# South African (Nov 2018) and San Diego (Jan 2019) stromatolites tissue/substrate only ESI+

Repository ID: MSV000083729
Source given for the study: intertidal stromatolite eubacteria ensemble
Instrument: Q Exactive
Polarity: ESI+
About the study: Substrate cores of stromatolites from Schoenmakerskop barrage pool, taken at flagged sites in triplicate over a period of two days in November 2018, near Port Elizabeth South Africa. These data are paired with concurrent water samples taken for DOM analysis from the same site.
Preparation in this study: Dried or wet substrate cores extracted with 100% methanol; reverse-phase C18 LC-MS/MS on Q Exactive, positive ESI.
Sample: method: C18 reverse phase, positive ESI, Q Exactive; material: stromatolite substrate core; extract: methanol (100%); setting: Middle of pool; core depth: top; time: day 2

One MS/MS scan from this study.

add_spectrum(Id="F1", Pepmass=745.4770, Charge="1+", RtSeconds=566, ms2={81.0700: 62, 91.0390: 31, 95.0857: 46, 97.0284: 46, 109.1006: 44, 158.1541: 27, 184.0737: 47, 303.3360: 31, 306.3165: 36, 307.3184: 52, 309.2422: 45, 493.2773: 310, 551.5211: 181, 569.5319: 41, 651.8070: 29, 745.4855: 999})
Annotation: By mass alone: 158.1541 C9H20NO+, 109.1006 C8H13+, 97.0284 C5H5O2+, 95.0857 C7H11+, 91.0390 C3H7O3+, 81.0700 C6H9+. Tentative formulas, best first: C38H70N2O10P+ 0.37.
